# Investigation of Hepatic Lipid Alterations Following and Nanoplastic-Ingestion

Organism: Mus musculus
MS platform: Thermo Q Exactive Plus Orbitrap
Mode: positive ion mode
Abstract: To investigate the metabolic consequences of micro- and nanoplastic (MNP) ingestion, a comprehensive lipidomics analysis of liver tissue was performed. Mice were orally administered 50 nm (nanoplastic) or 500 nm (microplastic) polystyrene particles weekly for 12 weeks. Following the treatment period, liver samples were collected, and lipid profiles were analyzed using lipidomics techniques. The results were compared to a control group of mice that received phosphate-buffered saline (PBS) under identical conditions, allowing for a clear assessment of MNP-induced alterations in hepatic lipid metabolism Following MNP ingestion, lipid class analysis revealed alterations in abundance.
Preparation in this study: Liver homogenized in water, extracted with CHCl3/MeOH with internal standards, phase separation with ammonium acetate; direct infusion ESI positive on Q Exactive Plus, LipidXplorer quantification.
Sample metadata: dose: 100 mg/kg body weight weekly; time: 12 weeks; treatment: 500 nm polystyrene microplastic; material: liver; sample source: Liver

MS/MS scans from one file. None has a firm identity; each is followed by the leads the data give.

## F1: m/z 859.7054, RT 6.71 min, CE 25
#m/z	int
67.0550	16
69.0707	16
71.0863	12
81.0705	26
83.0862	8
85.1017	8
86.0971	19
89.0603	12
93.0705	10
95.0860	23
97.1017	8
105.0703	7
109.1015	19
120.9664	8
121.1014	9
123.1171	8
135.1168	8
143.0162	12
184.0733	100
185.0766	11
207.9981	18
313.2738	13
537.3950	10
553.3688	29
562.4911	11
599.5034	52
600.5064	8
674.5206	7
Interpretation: By mass alone: 109.1015 C8H13+, 105.0703 C8H9+, 97.1017 C7H13+, 95.0860 C7H11+, 93.0705 C7H9+, 89.0603 C4H9O2+, 86.0971 C5H12N+, 85.1017 C6H13+, 83.0862 C6H11+, 81.0705 C6H9+, 71.0863 C5H11+, 69.0707 C5H9+, 67.0550 C5H7+.

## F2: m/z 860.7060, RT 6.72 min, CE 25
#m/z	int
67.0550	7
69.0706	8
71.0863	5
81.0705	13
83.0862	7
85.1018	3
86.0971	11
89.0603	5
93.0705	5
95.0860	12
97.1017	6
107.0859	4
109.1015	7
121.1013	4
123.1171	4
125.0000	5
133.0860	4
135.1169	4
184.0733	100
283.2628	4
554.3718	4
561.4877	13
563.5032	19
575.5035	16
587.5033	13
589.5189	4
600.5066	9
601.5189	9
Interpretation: By mass alone: 109.1015 C8H13+, 97.1017 C7H13+, 95.0860 C7H11+, 89.0603 C4H9O2+, 86.0971 C5H12N+, 83.0862 C6H11+, 81.0705 C6H9+, 71.0863 C5H11+, 69.0706 C5H9+, 67.0550 C5H7+.

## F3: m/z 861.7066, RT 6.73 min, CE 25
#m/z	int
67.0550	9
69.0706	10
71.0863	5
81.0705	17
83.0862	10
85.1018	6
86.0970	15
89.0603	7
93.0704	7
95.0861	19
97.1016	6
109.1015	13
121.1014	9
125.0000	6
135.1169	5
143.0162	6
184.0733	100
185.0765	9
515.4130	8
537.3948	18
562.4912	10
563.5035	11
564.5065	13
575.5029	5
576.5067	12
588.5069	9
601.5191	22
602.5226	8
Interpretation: By mass alone: 109.1015 C8H13+, 97.1016 C7H13+, 95.0861 C7H11+, 93.0704 C7H9+, 89.0603 C4H9O2+, 86.0970 C5H12N+, 85.1018 C6H13+, 83.0862 C6H11+, 81.0705 C6H9+, 71.0863 C5H11+, 69.0706 C5H9+, 67.0550 C5H7+.

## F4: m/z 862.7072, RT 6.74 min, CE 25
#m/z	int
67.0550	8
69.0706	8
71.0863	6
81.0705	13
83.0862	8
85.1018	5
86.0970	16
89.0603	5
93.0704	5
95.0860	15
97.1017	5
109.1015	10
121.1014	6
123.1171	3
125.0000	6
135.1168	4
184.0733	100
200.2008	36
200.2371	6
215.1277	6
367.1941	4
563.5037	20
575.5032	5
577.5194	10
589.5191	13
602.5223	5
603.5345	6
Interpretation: By mass alone: 109.1015 C8H13+, 97.1017 C7H13+, 95.0860 C7H11+, 93.0704 C7H9+, 89.0603 C4H9O2+, 86.0970 C5H12N+, 83.0862 C6H11+, 81.0705 C6H9+, 71.0863 C5H11+, 69.0706 C5H9+, 67.0550 C5H7+.

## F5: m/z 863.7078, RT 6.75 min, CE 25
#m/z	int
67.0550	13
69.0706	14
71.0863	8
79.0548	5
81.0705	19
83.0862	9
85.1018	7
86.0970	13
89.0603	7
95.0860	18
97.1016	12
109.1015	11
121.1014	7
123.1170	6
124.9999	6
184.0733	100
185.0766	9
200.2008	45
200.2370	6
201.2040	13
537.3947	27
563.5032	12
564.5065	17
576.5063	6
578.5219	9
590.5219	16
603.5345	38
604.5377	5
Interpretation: By mass alone: 109.1015 C8H13+, 97.1016 C7H13+, 95.0860 C7H11+, 89.0603 C4H9O2+, 86.0970 C5H12N+, 85.1018 C6H13+, 83.0862 C6H11+, 81.0705 C6H9+, 79.0548 C6H7+, 71.0863 C5H11+, 69.0706 C5H9+, 67.0550 C5H7+.

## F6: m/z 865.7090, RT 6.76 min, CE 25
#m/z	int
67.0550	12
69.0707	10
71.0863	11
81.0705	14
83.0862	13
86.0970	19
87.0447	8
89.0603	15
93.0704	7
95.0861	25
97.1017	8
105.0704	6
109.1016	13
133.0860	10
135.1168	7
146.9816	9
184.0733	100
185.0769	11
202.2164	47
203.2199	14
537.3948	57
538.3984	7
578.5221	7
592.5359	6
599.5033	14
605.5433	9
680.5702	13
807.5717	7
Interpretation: By mass alone: 109.1016 C8H13+, 105.0704 C8H9+, 97.1017 C7H13+, 95.0861 C7H11+, 93.0704 C7H9+, 89.0603 C4H9O2+, 87.0447 C4H7O2+, 86.0970 C5H12N+, 83.0862 C6H11+, 81.0705 C6H9+, 71.0863 C5H11+, 69.0707 C5H9+, 67.0550 C5H7+.

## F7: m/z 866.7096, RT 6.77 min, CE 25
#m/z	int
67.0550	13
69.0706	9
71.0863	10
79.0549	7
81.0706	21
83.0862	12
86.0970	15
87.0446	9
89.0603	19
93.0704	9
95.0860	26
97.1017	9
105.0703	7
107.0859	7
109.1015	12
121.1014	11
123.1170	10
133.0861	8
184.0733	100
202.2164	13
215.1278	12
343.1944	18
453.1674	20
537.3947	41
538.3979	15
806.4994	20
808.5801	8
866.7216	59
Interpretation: By mass alone: 109.1015 C8H13+, 107.0859 C8H11+, 105.0703 C8H9+, 97.1017 C7H13+, 95.0860 C7H11+, 93.0704 C7H9+, 89.0603 C4H9O2+, 87.0446 C4H7O2+, 86.0970 C5H12N+, 83.0862 C6H11+, 81.0706 C6H9+, 79.0549 C6H7+, 71.0863 C5H11+, 69.0706 C5H9+, 67.0550 C5H7+.

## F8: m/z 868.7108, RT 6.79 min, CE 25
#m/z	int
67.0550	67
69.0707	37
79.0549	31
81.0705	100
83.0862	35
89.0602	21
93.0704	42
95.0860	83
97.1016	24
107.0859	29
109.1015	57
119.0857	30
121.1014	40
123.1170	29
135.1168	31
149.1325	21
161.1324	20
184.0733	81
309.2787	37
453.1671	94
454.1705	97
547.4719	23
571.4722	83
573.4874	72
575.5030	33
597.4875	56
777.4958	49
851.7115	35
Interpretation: By mass alone: 109.1015 C8H13+, 107.0859 C8H11+, 97.1016 C7H13+, 95.0860 C7H11+, 93.0704 C7H9+, 89.0602 C4H9O2+, 83.0862 C6H11+, 81.0705 C6H9+, 79.0549 C6H7+, 69.0707 C5H9+, 67.0550 C5H7+.

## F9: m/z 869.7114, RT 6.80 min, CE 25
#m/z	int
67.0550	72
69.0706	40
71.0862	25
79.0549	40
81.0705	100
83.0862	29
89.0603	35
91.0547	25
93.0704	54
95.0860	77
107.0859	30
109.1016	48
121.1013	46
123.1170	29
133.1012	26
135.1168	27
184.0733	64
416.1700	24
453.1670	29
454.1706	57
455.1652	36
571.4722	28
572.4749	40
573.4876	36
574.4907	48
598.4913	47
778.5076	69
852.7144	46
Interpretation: By mass alone: 109.1016 C8H13+, 107.0859 C8H11+, 95.0860 C7H11+, 93.0704 C7H9+, 91.0547 C7H7+, 89.0603 C4H9O2+, 83.0862 C6H11+, 81.0705 C6H9+, 79.0549 C6H7+, 71.0862 C5H11+, 69.0706 C5H9+, 67.0550 C5H7+.

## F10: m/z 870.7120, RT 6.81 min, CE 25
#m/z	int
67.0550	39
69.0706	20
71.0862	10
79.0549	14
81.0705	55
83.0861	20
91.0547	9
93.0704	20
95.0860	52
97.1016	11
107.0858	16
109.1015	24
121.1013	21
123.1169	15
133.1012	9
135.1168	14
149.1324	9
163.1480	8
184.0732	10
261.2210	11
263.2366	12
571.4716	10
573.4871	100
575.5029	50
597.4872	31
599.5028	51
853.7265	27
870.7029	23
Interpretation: By mass alone: 107.0858 C8H11+, 97.1016 C7H13+, 95.0860 C7H11+, 93.0704 C7H9+, 91.0547 C7H7+, 83.0861 C6H11+, 81.0705 C6H9+, 79.0549 C6H7+, 71.0862 C5H11+, 69.0706 C5H9+, 67.0550 C5H7+.

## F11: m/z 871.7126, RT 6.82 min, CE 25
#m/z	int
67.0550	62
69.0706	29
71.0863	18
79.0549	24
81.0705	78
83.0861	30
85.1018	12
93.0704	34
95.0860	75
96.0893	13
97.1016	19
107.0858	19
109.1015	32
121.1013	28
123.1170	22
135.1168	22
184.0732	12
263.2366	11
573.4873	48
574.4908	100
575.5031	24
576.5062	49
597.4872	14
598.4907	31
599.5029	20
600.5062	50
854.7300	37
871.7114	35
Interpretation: By mass alone: 109.1015 C8H13+, 107.0858 C8H11+, 97.1016 C7H13+, 95.0860 C7H11+, 93.0704 C7H9+, 85.1018 C6H13+, 83.0861 C6H11+, 81.0705 C6H9+, 79.0549 C6H7+, 71.0863 C5H11+, 69.0706 C5H9+, 67.0550 C5H7+.

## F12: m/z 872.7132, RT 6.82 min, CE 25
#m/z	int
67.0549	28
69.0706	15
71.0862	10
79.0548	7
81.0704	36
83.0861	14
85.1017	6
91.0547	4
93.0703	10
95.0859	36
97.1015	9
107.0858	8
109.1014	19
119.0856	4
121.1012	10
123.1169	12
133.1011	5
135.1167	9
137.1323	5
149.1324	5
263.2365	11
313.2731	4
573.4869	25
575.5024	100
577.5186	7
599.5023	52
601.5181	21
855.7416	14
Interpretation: By mass alone: 97.1015 C7H13+, 95.0859 C7H11+, 93.0703 C7H9+, 85.1017 C6H13+, 83.0861 C6H11+, 81.0704 C6H9+, 79.0548 C6H7+, 71.0862 C5H11+, 69.0706 C5H9+, 67.0549 C5H7+.

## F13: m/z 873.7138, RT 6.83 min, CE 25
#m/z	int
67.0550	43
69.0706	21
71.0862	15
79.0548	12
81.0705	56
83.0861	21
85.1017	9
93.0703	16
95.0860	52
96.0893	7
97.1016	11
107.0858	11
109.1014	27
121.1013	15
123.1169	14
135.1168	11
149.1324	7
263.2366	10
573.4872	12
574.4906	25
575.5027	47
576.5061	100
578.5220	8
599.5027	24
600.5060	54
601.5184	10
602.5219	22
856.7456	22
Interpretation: By mass alone: 107.0858 C8H11+, 97.1016 C7H13+, 95.0860 C7H11+, 93.0703 C7H9+, 85.1017 C6H13+, 83.0861 C6H11+, 81.0705 C6H9+, 79.0548 C6H7+, 71.0862 C5H11+, 69.0706 C5H9+, 67.0550 C5H7+.

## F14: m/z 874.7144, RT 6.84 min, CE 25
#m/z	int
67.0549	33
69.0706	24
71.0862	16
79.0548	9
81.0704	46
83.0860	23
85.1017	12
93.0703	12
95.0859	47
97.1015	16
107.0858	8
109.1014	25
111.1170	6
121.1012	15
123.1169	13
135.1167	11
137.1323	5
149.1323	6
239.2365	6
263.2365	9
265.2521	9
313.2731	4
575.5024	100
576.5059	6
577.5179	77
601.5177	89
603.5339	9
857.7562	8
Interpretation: Ion formula probably C53H96NO8+. The call may need more than this one scan.
Peaks:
- 67.0549: C5H7+
- 69.0706: C5H9+
- 71.0862: C5H11+
- 79.0548: C6H7+
- 81.0704: C6H9+
- 83.0860: C6H11+
- 85.1017: C6H13+
- 93.0703: C7H9+
- 95.0859: C7H11+
- 97.1015: C7H13+
- 107.0858: C8H11+
- 109.1014: C8H13+
- 111.1170: C8H15+

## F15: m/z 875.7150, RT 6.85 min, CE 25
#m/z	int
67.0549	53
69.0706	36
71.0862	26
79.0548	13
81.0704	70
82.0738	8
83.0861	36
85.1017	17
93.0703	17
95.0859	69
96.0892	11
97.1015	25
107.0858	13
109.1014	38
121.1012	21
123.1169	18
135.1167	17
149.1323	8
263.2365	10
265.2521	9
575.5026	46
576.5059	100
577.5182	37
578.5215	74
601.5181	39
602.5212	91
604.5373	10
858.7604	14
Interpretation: By mass alone: 97.1015 C7H13+, 95.0859 C7H11+, 93.0703 C7H9+, 85.1017 C6H13+, 83.0861 C6H11+, 81.0704 C6H9+, 79.0548 C6H7+, 71.0862 C5H11+, 69.0706 C5H9+, 67.0549 C5H7+.
